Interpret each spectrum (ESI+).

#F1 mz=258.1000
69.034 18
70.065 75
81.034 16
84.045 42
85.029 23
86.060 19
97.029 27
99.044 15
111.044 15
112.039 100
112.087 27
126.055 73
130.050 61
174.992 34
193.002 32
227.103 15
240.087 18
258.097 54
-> Small ions: 112.039 C5H6NO2+, 86.060 C4H8NO+, 85.029 C4H5O2+, 84.045 C4H6NO+, 70.065 C4H8N+. Often a marker: 84.045 (glutamate or glutamine fragment), 70.065 (proline immonium); isomers are possible. Candidate ion formulas, none certain: C11H17ClN3O2+ 0.13; C10H17N3O3P+ 0.10. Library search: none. RT = 22 s

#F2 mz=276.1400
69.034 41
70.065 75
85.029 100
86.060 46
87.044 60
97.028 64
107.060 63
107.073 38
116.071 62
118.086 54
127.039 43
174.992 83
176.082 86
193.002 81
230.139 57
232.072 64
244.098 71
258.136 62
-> Small ions: 118.086 C5H12NO2+, 86.060 C4H8NO+, 70.065 C4H8N+. Often a marker: 70.065 (proline immonium); isomers are possible. Formula: undetermined. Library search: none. RT = 24 s

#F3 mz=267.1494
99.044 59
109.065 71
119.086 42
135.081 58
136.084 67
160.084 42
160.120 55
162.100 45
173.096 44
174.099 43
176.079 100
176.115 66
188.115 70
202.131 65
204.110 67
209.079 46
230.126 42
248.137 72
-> Small ions: 119.086 C9H11+. Formula: undetermined. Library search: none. RT = 89 s

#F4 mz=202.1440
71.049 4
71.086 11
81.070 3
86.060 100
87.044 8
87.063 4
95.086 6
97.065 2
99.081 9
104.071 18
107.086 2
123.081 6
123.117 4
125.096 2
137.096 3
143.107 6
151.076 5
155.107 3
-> [M+H]+ of C10H19NO3; a weak lead is GABA-C6:0, CCCCCC(=O)NCCCC(=O)O or something close to it. The candidate was generated in silico. RT = 133 s.
Candidates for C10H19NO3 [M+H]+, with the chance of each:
GABA-C6:0, CCCCCC(=O)NCCCC(=O)O (in silico) 0.62
4-(3-methylpentanoylamino)butanoic acid, CCC(C)CC(=O)NCCCC(=O)O 0.04
not listed 0.34
Fragment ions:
143.107 C8H15O2+ loss of C2H5NO
104.071 C4H10NO2+ loss of C6H10O
99.081 C6H11O+
95.086 C7H11+
87.044 C4H7O2+
86.060 C4H8NO+
71.086 C5H11+

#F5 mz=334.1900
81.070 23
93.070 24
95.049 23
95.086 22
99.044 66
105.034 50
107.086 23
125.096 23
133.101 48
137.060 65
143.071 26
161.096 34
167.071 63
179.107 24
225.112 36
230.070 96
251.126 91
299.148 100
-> Small ions: 133.101 C10H13+, 107.086 C8H11+, 95.086 C7H11+, 93.070 C7H9+, 81.070 C6H9+. Formula: undetermined. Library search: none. RT = 144 s

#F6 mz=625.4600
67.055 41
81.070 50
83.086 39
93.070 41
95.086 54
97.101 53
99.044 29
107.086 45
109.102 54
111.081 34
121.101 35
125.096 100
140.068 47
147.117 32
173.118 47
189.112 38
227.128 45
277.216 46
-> Small ions: 147.117 C11H15+, 109.102 C8H13+, 107.086 C8H11+, 97.101 C7H13+, 95.086 C7H11+, 93.070 C7H9+, 83.086 C6H11+, 81.070 C6H9+, 67.055 C5H7+. Candidate ion formulas, none certain: C38H61N2O5+ 0.11. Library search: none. RT = 177 s

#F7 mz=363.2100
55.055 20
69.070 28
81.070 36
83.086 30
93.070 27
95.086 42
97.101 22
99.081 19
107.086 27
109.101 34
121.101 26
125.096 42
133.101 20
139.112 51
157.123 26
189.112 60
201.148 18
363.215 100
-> Small ions: 133.101 C10H13+, 109.101 C8H13+, 107.086 C8H11+, 97.101 C7H13+, 95.086 C7H11+, 93.070 C7H9+, 83.086 C6H11+, 81.070 C6H9+, 69.070 C5H9+, 55.055 C4H7+. Formula: undetermined. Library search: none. RT = 215 s

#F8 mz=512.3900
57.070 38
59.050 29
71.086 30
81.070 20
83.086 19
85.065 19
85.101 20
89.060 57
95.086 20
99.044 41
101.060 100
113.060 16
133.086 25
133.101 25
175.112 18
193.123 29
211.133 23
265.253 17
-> Small ions: 133.101 C10H13+, 95.086 C7H11+, 89.060 C4H9O2+, 85.101 C6H13+, 83.086 C6H11+, 81.070 C6H9+, 71.086 C5H11+, 59.050 C3H7O+, 57.070 C4H9+. Often a marker: 89.060 (polyethylene glycol unit); isomers are possible. Formula: undetermined. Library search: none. RT = 299 s

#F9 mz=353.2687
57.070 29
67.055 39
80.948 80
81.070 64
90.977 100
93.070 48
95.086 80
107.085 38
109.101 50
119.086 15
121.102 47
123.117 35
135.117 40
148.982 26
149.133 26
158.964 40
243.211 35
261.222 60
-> Composition C21H37O4+; not identified further. RT = 313 s.
Fragment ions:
261.222 C18H29O+ loss of C3H8O3
243.211 C18H27+
149.133 C11H17+
135.117 C10H15+
123.117 C9H15+
119.086 C9H11+
109.101 C8H13+
107.085 C8H11+
95.086 C7H11+
93.070 C7H9+
81.070 C6H9+
67.055 C5H7+
57.070 C4H9+

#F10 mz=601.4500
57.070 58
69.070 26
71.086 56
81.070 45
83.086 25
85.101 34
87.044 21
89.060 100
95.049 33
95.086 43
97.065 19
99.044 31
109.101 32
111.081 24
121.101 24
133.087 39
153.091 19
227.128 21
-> Small ions: 133.087 C6H13O3+, 109.101 C8H13+, 95.086 C7H11+, 89.060 C4H9O2+, 87.044 C4H7O2+, 85.101 C6H13+, 83.086 C6H11+, 81.070 C6H9+, 71.086 C5H11+, 69.070 C5H9+, 57.070 C4H9+. Often a marker: 133.087 (polyethylene glycol unit), 89.060 (polyethylene glycol unit); isomers are possible. Formula: undetermined. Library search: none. RT = 314 s

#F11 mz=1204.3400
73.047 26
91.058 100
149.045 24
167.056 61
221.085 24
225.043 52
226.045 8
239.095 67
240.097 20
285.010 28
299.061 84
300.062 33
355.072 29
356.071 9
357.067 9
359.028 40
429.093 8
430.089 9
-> Reads as siloxane background ion. RT = 440 s

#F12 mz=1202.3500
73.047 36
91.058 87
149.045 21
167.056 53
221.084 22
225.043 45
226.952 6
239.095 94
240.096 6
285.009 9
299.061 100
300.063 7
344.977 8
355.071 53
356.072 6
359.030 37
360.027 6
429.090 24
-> Reads as siloxane background ion. RT = 454 s

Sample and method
Species: Homo sapiens
Mass spectrometer: Q Exactive
This injection: method: C18 reverse phase, positive ESI, Q Exactive; extract: ethanol-water (9:1); material: arm skin swab
